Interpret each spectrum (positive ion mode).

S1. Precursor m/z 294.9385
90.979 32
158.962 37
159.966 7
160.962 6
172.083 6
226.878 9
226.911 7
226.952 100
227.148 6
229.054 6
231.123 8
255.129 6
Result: Likely inorganic or metal-containing ion. RT = 9.9 min

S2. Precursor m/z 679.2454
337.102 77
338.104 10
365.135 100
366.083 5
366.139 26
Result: No confident formula. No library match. RT = 7.5 min

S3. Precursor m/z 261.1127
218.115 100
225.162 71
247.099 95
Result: Ion formula probably C15H17O4+. This scan alone may not settle the call. RT = 8.8 min

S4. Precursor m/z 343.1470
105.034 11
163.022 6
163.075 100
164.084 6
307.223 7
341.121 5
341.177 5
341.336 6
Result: Formula candidates: C19H23N2O2S+, score 0.17. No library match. RT = 9.1 min

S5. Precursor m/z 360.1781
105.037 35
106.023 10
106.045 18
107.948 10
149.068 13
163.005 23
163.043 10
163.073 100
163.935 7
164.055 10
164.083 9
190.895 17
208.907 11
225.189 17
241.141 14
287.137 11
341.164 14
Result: Composition C20H26NO5+; not identified further. This scan alone may not settle the call. Much of the strong signal is not assigned to this ion. RT = 9.5 min

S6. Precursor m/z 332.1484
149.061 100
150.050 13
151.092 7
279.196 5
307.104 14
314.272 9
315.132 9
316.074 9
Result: Ion formula probably C18H22NO5+. RT = 9.7 min.
Peak formulas, by exact mass: m/z 149.061 C9H9O2+ (loss of C9H13NO3)

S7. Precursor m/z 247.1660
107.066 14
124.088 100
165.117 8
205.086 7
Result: Composition C12H19N6+; not identified further. This scan alone may not settle the call. RT = 7.5 min.
Peak formulas, by exact mass: m/z 124.088 C6H10N3+ (loss of C6H9N3)

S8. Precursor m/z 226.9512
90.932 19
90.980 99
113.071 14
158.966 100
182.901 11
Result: Probably not a sample metabolite as such: salt cluster ion, C3H3O6Na4+. This scan alone may not settle the call. RT = 9.9 min

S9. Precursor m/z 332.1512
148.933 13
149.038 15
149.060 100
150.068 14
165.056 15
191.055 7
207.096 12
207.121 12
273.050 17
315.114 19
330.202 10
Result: C18H22NO5+; most likely C18H18O5 as [M+NH4]+. No structure assigned. RT = 8.1 min.
Chance of each structure for C18H18O5 [M+NH4]+: Diethylene glycol dibenzoate, O=C(OCCOCCOC(=O)c1ccccc1)c1ccccc1: 37%; other: 63%
Peak formulas, by exact mass: m/z 149.060 C9H9O2+ (loss of C9H13NO3); m/z 165.056 C9H9O3+ (loss of C9H13NO2)

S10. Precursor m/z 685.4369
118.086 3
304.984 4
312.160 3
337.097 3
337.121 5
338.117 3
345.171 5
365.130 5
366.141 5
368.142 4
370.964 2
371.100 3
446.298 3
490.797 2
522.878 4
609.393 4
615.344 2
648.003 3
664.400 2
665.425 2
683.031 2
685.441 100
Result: Ion formula probably C42H63NaO4P+. Another ion of the same compound would help confirm this. RT = 8.7 min

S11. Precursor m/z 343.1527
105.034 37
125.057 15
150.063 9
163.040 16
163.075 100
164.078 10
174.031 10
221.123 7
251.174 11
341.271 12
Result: [M+H]+ of C20H22O5; best candidate, uncertain: Di(propylene glycol) dibenzoate, CC(COCC(C)OC(=O)c1ccccc1)OC(=O)c1ccccc1. This scan alone may not settle the call. RT = 9.1 min.
Chance of each structure for C20H22O5 [M+H]+: Di(propylene glycol) dibenzoate, CC(COCC(C)OC(=O)c1ccccc1)OC(=O)c1ccccc1: 57%; 2-(2-benzoyloxypropoxy)propyl benzoate, CC(COC(=O)c1ccccc1)OCC(C)OC(=O)c1ccccc1: 10%; 3-(3-benzoyloxypropoxy)propyl benzoate, O=C(OCCCOCCCOC(=O)c1ccccc1)c1ccccc1: 9%; 2-(1-benzoyloxypropan-2-yloxy)propyl benzoate, CC(COC(=O)c1ccccc1)OC(C)COC(=O)c1ccccc1: 8%; other: 16%
Peak formulas, by exact mass: m/z 105.034 C7H5O+; m/z 163.040 C9H7O3+ (loss of C11H16O2); m/z 163.075 C10H11O2+ (loss of C10H12O3)

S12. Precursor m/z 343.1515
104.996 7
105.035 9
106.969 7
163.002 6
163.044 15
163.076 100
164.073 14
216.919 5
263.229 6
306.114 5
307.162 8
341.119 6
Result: [M+H]+ of C20H22O5; best candidate, uncertain: Di(propylene glycol) dibenzoate, CC(COCC(C)OC(=O)c1ccccc1)OC(=O)c1ccccc1. This scan alone may not settle the call. RT = 8.0 min.
Chance of each structure for C20H22O5 [M+H]+: Di(propylene glycol) dibenzoate, CC(COCC(C)OC(=O)c1ccccc1)OC(=O)c1ccccc1: 67%; 3-(2-benzoyloxypropoxy)propyl benzoate, CC(COCCCOC(=O)c1ccccc1)OC(=O)c1ccccc1: 3%; 2-(2-benzoyloxypropoxy)propyl benzoate, CC(COC(=O)c1ccccc1)OCC(C)OC(=O)c1ccccc1: 3%; other: 27%
Peak formulas, by exact mass: m/z 105.035 C7H5O+; m/z 163.076 C10H11O2+ (loss of C10H12O3)

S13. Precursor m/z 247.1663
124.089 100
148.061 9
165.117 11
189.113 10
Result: Ion formula probably C16H23O2+. This scan alone may not settle the call. RT = 8.0 min

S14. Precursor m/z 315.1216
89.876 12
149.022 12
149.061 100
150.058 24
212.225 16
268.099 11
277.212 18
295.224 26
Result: [M+H]+ of C18H18O5; best candidate, uncertain: Diethylene glycol dibenzoate, O=C(OCCOCCOC(=O)c1ccccc1)c1ccccc1. This scan alone may not settle the call. RT = 8.9 min.
Chance of each structure for C18H18O5 [M+H]+: Diethylene glycol dibenzoate, O=C(OCCOCCOC(=O)c1ccccc1)c1ccccc1: 67%; other: 33%
Peak formulas, by exact mass: m/z 149.022 C8H5O3+ (loss of C10H14O2); m/z 149.061 C9H9O2+ (loss of C9H10O3)

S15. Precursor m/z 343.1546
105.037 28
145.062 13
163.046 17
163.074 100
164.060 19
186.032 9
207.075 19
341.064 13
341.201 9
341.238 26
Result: [M+H]+ of C20H22O5, probably Di(propylene glycol) dibenzoate, CC(COCC(C)OC(=O)c1ccccc1)OC(=O)c1ccccc1. Much of the strong signal is not assigned to this ion. RT = 9.6 min

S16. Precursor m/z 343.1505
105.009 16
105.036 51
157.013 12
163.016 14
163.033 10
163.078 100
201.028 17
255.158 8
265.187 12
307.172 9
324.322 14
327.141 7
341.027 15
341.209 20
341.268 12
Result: Ion formula probably C20H23O5+. Much of the strong signal is not assigned to this ion. RT = 9.7 min

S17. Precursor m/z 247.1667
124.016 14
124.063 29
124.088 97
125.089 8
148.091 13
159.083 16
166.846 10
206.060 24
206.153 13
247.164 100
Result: Composition C12H19N6+; not identified further. This scan alone may not settle the call. RT = 8.6 min.
Peak formulas, by exact mass: m/z 124.088 C6H10N3+ (loss of C6H9N3); m/z 247.164 C12H19N6+ precursor

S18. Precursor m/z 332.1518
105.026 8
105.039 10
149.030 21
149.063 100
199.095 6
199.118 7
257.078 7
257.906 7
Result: Ion formula probably C18H22NO5+. This scan alone may not settle the call. Much of the strong signal is not assigned to this ion. RT = 9.5 min

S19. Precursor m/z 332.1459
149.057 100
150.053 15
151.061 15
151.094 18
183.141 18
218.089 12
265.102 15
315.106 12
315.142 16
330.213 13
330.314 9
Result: Composition C18H22NO5+; not identified further. This scan alone may not settle the call. Much of the strong signal is not assigned to this ion. RT = 7.6 min

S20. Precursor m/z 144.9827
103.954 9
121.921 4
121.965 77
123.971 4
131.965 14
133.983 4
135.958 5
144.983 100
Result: Likely inorganic or metal-containing ion. RT = 9.9 min

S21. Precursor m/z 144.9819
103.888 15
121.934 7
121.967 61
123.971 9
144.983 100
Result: Composition C5H2N2NaS+; not identified further. This scan alone may not settle the call. RT = 9.2 min

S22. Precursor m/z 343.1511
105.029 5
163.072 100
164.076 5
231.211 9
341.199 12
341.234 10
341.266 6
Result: Composition C20H23O5+; not identified further. This scan alone may not settle the call. Much of the strong signal is not assigned to this ion. RT = 8.6 min

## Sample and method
Instrument: maXis
Sample: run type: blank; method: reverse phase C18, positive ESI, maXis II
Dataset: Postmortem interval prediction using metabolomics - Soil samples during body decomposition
